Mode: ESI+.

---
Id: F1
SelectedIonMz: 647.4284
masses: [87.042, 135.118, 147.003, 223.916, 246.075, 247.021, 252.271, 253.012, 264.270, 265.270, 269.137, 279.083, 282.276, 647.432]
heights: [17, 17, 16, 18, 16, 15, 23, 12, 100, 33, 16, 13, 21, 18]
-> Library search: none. No formula scored well. Small ions: 135.118 C10H15+. Retention time: 12.9 min.

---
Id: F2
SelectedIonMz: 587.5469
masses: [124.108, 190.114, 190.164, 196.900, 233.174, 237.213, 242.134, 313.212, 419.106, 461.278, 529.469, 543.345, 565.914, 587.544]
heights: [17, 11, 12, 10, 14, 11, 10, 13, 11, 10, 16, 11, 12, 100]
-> Tentative composition C36H72N2NaO2+. This ion alone may not settle the call. Retention time: 10.9 min.

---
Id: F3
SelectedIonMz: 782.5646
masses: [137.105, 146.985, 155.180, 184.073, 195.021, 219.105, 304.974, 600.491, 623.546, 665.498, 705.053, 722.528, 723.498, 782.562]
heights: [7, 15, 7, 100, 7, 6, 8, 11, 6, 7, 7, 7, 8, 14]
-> Tentative composition C42H82NNaO8P+. Retention time: 9.5 min.
Peak formulas, by exact mass: 782.562 C42H82NNaO8P+ precursor | 723.498 C39H73NaO8P+ loss of C3H9N | 155.180 C11H23+ | 146.985 C4H4O4P+

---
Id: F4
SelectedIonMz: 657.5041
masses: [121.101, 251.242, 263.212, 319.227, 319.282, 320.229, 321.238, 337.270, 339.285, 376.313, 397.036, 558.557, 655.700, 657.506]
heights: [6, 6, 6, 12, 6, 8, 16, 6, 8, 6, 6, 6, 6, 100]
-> Tentative composition C39H70NaO6+. A better scan would help confirm this. Retention time: 11.9 min.

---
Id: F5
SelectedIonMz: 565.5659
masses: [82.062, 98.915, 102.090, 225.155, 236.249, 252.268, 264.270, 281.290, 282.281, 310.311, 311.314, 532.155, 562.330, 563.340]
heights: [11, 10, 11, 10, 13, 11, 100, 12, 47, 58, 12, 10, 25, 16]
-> Tentatively N-[2-(hexadecanoylamino)ethyl]octadecanamide, CCCCCCCCCCCCCCCCCC(=O)NCCNC(=O)CCCCCCCCCCCCCCC or a related isomer (C36H72N2O2, [M+H]+). A better scan would help confirm this. Retention time: 11.6 min.
Peak formulas, by exact mass: 310.311 C20H40NO+ | 282.281 C18H36NO+ | 264.270 C18H34N+ | 252.268 C17H34N+
Structure candidates for C36H72N2O2 [M+H]+, most likely first: 0.60 N-[2-(hexadecanoylamino)ethyl]octadecanamide, CCCCCCCCCCCCCCCCCC(=O)NCCNC(=O)CCCCCCCCCCCCCCC | 0.40 other

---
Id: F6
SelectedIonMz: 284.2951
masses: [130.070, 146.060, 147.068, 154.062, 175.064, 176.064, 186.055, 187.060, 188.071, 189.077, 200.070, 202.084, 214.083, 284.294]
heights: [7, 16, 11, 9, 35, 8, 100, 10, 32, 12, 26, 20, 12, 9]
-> Tentative composition C18H38NO+. Much of the strong signal is not assigned to this ion. Retention time: 10.1 min.

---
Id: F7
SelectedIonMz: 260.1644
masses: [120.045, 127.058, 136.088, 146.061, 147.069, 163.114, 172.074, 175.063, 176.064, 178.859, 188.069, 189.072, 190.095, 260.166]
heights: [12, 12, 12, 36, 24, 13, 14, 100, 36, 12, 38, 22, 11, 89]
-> Likely 2-heptyl-3-hydroxy-4(1H)-Quinolone, CCCCCCCc1nc2ccccc2c(O)c1O or a close isomer (C16H21NO2, [M+H]+). A better scan would help confirm this. Retention time: 13.3 min.
Peak formulas, by exact mass: 260.166 C16H22NO2+ precursor | 188.069 C11H10NO2+ loss of C5H12 | 146.061 C9H8NO+ | 120.045 C7H6NO+
Structure candidates for C16H21NO2 [M+H]+, most likely first: 0.38 2-heptyl-3-hydroxy-4(1H)-Quinolone, CCCCCCCc1nc2ccccc2c(O)c1O | 0.62 other

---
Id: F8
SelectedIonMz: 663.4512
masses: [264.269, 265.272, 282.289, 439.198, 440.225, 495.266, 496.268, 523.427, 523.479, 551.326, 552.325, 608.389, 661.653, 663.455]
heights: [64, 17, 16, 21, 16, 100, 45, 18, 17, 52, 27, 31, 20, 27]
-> Tentatively Tris(2,4-di-tert-butylphenyl)phosphate, CC(C)(C)c1ccc(OP(=O)(Oc2ccc(C(C)(C)C)cc2C(C)(C)C)Oc2ccc(C(C)(C)C)cc2C(C)(C)C)c(C(C)(C)C)c1 or a related isomer (C42H63O4P, [M+H]+). Much of the strong signal is not assigned to this ion. Retention time: 9.3 min.

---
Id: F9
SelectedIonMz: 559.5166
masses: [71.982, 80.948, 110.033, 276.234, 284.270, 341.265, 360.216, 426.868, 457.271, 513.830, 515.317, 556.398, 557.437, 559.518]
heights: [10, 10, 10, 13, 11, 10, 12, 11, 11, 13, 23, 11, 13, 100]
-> Tentative composition C34H68N2NaO2+. This ion alone may not settle the call. Retention time: 10.9 min.

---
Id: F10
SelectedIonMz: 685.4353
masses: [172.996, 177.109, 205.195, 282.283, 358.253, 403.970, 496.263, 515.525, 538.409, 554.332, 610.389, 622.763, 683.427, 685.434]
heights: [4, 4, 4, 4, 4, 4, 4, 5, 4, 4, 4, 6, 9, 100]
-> Tentative composition C42H63NaO4P+. This ion alone may not settle the call. Retention time: 12.8 min.

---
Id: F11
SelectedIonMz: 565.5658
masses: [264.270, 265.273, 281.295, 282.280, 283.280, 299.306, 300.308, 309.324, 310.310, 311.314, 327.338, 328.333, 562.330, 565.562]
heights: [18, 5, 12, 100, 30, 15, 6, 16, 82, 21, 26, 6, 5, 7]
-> Likely N-[2-(hexadecanoylamino)ethyl]octadecanamide, CCCCCCCCCCCCCCCCCC(=O)NCCNC(=O)CCCCCCCCCCCCCCC or a close isomer (C36H72N2O2, [M+H]+). Retention time: 10.3 min.
Peak formulas, by exact mass: 565.562 C36H73N2O2+ precursor | 327.338 C20H43N2O+ | 310.310 C20H40NO+ | 309.324 C20H41N2+ | 299.306 C18H39N2O+ | 282.280 C18H36NO+ | 281.295 C18H37N2+ | 264.270 C18H34N+
Structure candidates for C36H72N2O2 [M+H]+, most likely first: 0.71 N-[2-(hexadecanoylamino)ethyl]octadecanamide, CCCCCCCCCCCCCCCCCC(=O)NCCNC(=O)CCCCCCCCCCCCCCC | 0.29 other

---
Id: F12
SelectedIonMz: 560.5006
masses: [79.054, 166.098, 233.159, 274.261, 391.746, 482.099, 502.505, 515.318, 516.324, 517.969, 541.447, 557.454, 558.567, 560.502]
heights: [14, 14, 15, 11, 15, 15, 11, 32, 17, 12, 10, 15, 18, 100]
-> Ion formula C34H67NNaO3+; adduct and structure open. This ion alone may not settle the call. Retention time: 12.5 min.

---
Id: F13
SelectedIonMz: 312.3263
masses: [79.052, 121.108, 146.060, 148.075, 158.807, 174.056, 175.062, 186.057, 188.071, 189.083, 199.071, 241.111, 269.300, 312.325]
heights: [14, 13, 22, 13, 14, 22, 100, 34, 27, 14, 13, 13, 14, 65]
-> Tentative composition C20H42NO+. A better scan would help confirm this. Much of the strong signal is not assigned to this ion. Retention time: 9.9 min.

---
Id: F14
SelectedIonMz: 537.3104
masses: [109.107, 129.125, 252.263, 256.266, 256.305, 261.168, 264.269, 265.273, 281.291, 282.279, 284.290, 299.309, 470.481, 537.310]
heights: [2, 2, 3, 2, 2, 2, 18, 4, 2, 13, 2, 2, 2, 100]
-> Tentative composition C33H42N2NaO3+. This ion alone may not settle the call. Retention time: 9.6 min.

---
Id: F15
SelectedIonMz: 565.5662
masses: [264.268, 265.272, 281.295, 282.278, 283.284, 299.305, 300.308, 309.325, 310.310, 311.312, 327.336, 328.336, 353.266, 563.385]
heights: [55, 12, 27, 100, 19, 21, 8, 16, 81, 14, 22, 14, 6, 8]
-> Tentatively N-[2-(hexadecanoylamino)ethyl]octadecanamide, CCCCCCCCCCCCCCCCCC(=O)NCCNC(=O)CCCCCCCCCCCCCCC or a related isomer (C36H72N2O2, [M+H]+). Retention time: 10.8 min.
Peak formulas, by exact mass: 327.336 C20H43N2O+ | 310.310 C20H40NO+ | 309.325 C20H41N2+ | 299.305 C18H39N2O+ | 282.278 C18H36NO+ | 281.295 C18H37N2+ | 264.268 C18H34N+
Structure candidates for C36H72N2O2 [M+H]+, most likely first: 0.67 N-[2-(hexadecanoylamino)ethyl]octadecanamide, CCCCCCCCCCCCCCCCCC(=O)NCCNC(=O)CCCCCCCCCCCCCCC | 0.33 other

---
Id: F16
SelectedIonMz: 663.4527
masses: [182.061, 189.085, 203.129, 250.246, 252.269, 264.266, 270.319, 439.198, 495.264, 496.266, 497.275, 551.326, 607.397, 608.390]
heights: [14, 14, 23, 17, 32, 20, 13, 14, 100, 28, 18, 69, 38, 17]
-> Tentatively Tris(2,4-di-tert-butylphenyl)phosphate, CC(C)(C)c1ccc(OP(=O)(Oc2ccc(C(C)(C)C)cc2C(C)(C)C)Oc2ccc(C(C)(C)C)cc2C(C)(C)C)c(C(C)(C)C)c1 or a related isomer (C42H63O4P, [M+H]+). Retention time: 9.8 min.

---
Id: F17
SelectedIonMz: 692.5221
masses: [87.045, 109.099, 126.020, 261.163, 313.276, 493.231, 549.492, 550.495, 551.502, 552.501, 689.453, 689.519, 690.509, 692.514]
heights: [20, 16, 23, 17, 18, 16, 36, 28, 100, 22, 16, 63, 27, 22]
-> Tentative composition C37H75NO8P+. Retention time: 10.0 min.

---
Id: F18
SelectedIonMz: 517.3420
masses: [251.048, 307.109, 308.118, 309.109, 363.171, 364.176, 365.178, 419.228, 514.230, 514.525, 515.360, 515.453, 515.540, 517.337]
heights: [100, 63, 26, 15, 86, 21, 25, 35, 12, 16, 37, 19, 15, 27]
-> Ion formula C31H50O4P+; adduct and structure open. A better scan would help confirm this. Retention time: 10.3 min.

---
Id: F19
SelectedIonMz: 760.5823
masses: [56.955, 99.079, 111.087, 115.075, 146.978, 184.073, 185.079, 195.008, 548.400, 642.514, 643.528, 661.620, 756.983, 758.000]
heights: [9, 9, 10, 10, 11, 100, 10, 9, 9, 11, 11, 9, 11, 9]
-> Probably PC 34:1, C42H82NO8P, as [M+H]+. Retention time: 11.6 min.
Peak formulas, by exact mass: 643.528 C41H71O5+ | 184.073 C5H15NO4P+ | 115.075 C6H11O2+ | 99.079 C6H11O+

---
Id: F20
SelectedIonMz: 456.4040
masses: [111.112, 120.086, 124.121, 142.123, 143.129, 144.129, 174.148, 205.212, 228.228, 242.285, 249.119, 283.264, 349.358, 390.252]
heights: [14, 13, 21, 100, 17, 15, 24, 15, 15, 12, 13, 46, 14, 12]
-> Tentative composition C27H54NO4+. Retention time: 10.2 min.

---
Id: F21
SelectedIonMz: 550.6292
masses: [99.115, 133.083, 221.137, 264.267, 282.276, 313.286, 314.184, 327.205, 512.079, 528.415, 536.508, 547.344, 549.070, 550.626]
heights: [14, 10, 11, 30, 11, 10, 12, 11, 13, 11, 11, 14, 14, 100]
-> Tentative composition C38H80N+. Much of the strong signal is not assigned to this ion. Retention time: 11.9 min.

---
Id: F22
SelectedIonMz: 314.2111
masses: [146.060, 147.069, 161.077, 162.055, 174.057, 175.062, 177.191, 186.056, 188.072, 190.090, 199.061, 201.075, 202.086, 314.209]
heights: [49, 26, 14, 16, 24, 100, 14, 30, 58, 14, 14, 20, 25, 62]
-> Likely formula C20H27NO2 ([M+H]+, ion C20H28NO2+). Class: Quinolines and derivatives. Retention time: 11.3 min.
Peak formulas, by exact mass: 314.209 C20H28NO2+ precursor | 202.086 C12H12NO2+ | 188.072 C11H10NO2+ | 186.056 C11H8NO2+ | 162.055 C9H8NO2+ | 146.060 C9H8NO+

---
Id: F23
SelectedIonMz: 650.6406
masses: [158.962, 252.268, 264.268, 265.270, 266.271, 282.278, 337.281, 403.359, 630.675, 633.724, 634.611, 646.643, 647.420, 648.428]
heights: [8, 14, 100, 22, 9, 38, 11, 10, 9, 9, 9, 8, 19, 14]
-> Probably Cer 42:1;O2, C42H83NO3, as [M+H]+. Retention time: 12.9 min.
Peak formulas, by exact mass: 634.611 C41H80NO3+ loss of CH4 | 282.278 C18H36NO+ | 264.268 C18H34N+ | 252.268 C17H34N+

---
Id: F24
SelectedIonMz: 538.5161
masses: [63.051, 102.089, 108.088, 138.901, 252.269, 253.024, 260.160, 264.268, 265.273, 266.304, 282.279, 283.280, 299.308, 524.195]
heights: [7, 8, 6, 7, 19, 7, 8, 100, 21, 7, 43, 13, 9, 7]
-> Probably Cer 34:1;O2, C34H67NO3, as [M+H]+. Retention time: 9.4 min.
Peak formulas, by exact mass: 282.279 C18H36NO+ | 264.268 C18H34N+ | 252.269 C17H34N+

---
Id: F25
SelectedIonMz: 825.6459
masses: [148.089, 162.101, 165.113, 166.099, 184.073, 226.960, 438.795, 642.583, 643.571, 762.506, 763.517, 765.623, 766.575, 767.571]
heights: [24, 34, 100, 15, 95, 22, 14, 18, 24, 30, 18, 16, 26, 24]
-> Tentative composition C45H91N2NaO7P+. This ion alone may not settle the call. Retention time: 13.2 min.
Peak formulas, by exact mass: 767.571 C41H81N2NaO7P+ loss of C4H10 | 766.575 C42H82NNaO7P+ loss of C3H9N | 765.623 C43H87N2NaO5P+ loss of C2H4O2 | 165.113 C7H17O4+

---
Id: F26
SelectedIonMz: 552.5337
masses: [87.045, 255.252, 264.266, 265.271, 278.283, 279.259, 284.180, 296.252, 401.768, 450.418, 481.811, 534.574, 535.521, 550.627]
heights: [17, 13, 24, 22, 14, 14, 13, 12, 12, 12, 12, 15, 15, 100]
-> Tentative composition C35H70NO3+. Much of the strong signal is not assigned to this ion. Retention time: 10.7 min.

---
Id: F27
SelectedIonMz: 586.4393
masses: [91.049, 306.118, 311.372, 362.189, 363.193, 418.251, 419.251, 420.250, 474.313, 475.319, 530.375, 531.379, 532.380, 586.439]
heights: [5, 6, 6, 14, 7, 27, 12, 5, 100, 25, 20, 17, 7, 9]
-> Tentative composition C38H56N3O2+. A better scan would help confirm this. Retention time: 11.7 min.
Peak formulas, by exact mass: 586.439 C38H56N3O2+ precursor | 530.375 C34H48N3O2+ loss of C4H8 | 474.313 C30H40N3O2+ | 418.251 C26H32N3O2+ | 362.189 C22H24N3O2+ | 91.049 C2H7N2O2+

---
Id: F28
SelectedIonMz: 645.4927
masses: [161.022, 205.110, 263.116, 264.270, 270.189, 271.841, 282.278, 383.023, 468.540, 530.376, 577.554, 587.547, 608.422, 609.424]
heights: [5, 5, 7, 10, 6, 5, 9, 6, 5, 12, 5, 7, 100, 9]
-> Tentative composition C35H70N2O6P+. A better scan would help confirm this. Much of the strong signal is not assigned to this ion. Retention time: 11.8 min.

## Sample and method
Species named by the depositors: Homo sapiens
MS platform: maXis
Preparation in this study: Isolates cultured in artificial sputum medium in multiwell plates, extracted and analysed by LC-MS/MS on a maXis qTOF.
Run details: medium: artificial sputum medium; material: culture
Study: CF Strains ASM Media
Keywords: Cystic Fibrosis, isolates, pathogen
Repository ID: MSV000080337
